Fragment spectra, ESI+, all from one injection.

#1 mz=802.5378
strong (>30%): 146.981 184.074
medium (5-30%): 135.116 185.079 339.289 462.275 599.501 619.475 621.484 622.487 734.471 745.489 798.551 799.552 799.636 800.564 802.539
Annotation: Ion formula probably C46H77NO8P+. This scan alone may not settle the call. Confidence 0.79. RT = 14.0 min

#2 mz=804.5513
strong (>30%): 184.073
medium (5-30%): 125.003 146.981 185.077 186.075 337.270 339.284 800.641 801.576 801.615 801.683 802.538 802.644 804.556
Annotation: Lipid PC 38:7 (C46H78NO8P, [M+H]+); chains and positions are not fixed. This scan alone may not settle the call. Confidence 0.90. RT = 12.3 min

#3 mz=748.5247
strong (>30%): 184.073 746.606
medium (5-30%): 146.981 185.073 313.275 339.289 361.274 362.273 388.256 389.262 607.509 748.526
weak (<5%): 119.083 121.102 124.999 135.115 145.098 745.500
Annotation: Ion formula probably C43H75NO7P+. Class: Glycerophospholipids. Confidence 0.86. RT = 12.7 min

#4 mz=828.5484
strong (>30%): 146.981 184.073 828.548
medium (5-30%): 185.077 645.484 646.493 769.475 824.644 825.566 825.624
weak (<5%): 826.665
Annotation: Ion formula probably C46H80NNaO8P+. Class: Glycerophospholipids. Confidence 0.89. RT = 12.7 min

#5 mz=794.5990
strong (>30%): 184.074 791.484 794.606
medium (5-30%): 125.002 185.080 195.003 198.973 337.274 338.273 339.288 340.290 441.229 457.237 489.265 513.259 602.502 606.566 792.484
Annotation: Tentatively the lipid PC O-38:5 (C46H84NO7P, [M+H]+). This scan alone may not settle the call. Confidence 0.65. RT = 12.2 min

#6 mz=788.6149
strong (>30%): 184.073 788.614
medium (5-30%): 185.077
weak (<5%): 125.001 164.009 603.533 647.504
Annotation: Likely the lipid PC 36:1 (C44H86NO8P, [M+H]+). Confidence 0.90. RT = 13.7 min

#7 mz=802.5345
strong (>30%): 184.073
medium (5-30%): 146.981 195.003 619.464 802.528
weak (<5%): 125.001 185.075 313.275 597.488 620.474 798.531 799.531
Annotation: The ion is C44H78NNaO8P+. Class: Glycerophospholipids. This scan alone may not settle the call. Confidence 0.93. RT = 12.9 min

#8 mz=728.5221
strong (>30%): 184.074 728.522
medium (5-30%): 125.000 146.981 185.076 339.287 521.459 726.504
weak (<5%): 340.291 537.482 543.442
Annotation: Likely formula C40H74NO8P ([M+H]+, ion C40H75NO8P+). Confidence 0.87. RT = 12.3 min

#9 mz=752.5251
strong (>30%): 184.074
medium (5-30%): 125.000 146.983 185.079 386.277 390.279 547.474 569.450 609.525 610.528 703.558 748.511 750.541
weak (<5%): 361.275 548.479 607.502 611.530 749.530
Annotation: Ion formula probably C42H75NO8P+. This scan alone may not settle the call. Confidence 0.62. RT = 14.0 min

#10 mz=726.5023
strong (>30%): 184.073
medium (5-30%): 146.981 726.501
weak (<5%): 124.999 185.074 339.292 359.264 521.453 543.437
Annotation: Likely the lipid PC 32:4 (C40H72NO8P, [M+H]+). Confidence 0.73. RT = 12.7 min

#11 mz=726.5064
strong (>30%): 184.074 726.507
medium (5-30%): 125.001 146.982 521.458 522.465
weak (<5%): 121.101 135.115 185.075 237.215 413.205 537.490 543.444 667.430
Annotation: The ion is C38H74NNaO8P+. Class: Glycerophospholipids. This scan alone may not settle the call. Confidence 0.91. RT = 12.3 min

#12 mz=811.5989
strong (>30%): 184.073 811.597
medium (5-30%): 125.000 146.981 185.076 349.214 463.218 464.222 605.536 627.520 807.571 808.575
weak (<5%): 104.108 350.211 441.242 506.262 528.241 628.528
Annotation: Ion formula probably C46H85NO8P+. The selected precursor is its M+1 isotope peak. Confidence 0.53. RT = 13.4 min

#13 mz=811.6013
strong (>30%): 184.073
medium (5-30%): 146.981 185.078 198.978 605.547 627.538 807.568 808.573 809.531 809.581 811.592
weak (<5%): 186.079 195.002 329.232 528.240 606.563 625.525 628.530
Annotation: Likely the lipid PC 38:4 (C46H84NO8P, [M+H]+). The selected precursor is its M+1 isotope peak. Confidence 0.74. RT = 14.0 min

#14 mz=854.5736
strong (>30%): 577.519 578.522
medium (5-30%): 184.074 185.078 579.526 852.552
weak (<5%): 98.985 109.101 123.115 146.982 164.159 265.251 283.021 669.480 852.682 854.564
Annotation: Ion formula probably C43H85NO13P+. Class: Glycerophospholipids. Confidence 0.87. RT = 12.2 min

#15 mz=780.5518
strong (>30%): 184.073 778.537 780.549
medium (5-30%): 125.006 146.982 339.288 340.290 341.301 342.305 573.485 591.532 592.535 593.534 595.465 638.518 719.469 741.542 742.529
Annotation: Likely formula C44H78NO8P ([M+H]+, ion C44H79NO8P+). Class: Glycerophospholipids. Confidence 0.94. RT = 13.7 min

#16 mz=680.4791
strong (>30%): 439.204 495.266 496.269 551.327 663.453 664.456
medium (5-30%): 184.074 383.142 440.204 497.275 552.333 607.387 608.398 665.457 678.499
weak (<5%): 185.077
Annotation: Mass differences fit NH3 to 663.453. [M+NH4]+ of C42H63O4P, probably Tris(2,4-di-tert-butylphenyl)phosphate, CC(C)(C)c1ccc(OP(=O)(Oc2ccc(C(C)(C)C)cc2C(C)(C)C)Oc2ccc(C(C)(C)C)cc2C(C)(C)C)c(C(C)(C)C)c1. Class: Organic phosphoric acids and derivatives. Confidence 0.78. RT = 12.8 min.
Ranked candidates for C42H63O4P [M+NH4]+: Tris(2,4-di-tert-butylphenyl)phosphate, CC(C)(C)c1ccc(OP(=O)(Oc2ccc(C(C)(C)C)cc2C(C)(C)C)Oc2ccc(C(C)(C)C)cc2C(C)(C)C)c(C(C)(C)C)c1, p=78%; other, p=22%

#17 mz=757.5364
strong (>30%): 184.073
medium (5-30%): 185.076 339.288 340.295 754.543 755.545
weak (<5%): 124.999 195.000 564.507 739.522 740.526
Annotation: Ranked ion formulas (unconfirmed): C44H73N2O8+, score 0.49. RT = 12.5 min

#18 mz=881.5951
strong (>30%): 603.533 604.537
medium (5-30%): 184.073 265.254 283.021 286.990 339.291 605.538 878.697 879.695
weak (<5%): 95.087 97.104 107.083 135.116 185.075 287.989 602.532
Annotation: Likely the lipid PI 36:2 (C45H83O13P, [M+NH4]+). The selected precursor is its M+1 isotope peak. Confidence 0.81. RT = 12.3 min

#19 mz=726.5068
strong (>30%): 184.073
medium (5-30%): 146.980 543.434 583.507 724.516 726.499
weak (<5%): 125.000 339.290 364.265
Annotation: Likely the lipid PC 32:4 (C40H72NO8P, [M+H]+). Confidence 0.74. RT = 13.2 min

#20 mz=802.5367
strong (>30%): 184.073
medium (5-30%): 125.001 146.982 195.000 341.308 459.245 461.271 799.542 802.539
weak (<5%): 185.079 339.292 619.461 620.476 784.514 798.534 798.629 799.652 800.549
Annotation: Likely the lipid PC 38:8 (C46H76NO8P, [M+H]+). This scan alone may not settle the call. Confidence 0.75. RT = 13.4 min

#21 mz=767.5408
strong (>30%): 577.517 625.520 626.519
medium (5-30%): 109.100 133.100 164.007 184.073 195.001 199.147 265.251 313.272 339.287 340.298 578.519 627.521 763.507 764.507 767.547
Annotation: Mass differences fit C2H8NO4P to 626.519. The ion is C43H77NO8P+. Class: Glycerophospholipids. The selected precursor is its M+1 isotope peak. Confidence 0.95. RT = 13.3 min

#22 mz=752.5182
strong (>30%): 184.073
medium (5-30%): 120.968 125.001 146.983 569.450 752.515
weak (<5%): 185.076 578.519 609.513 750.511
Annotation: Likely formula C42H74NO8P ([M+H]+, ion C42H75NO8P+). This scan alone may not settle the call. Confidence 0.75. RT = 13.2 min

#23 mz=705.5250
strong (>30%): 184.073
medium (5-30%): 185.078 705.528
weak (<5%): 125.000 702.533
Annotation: Likely the lipid PC 30:1 (C38H74NO8P, [M+H]+). The selected precursor is its M+1 isotope peak. Confidence 0.89. RT = 12.2 min

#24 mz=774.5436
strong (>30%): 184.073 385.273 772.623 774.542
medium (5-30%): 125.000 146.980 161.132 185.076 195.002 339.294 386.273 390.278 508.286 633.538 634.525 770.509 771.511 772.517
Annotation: Likely formula C45H76NO7P ([M+H]+, ion C45H77NO7P+). Confidence 0.76. RT = 13.4 min

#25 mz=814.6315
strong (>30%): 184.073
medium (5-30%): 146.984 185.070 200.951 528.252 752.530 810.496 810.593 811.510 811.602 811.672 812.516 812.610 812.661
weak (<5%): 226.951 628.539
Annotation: Likely formula C46H88NO8P ([M+H]+, ion C46H89NO8P+). RT = 13.7 min

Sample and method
Species: Homo sapiens
MS platform: maXis
Run details: clinical group: cystic fibrosis; extract: ethyl acetate:methanol:water 2:2:1; material: lung tissue
Study: Cystic Fibrosis Human lung tissue
Tags: cystic fibrosis, human tissue, lung
MassIVE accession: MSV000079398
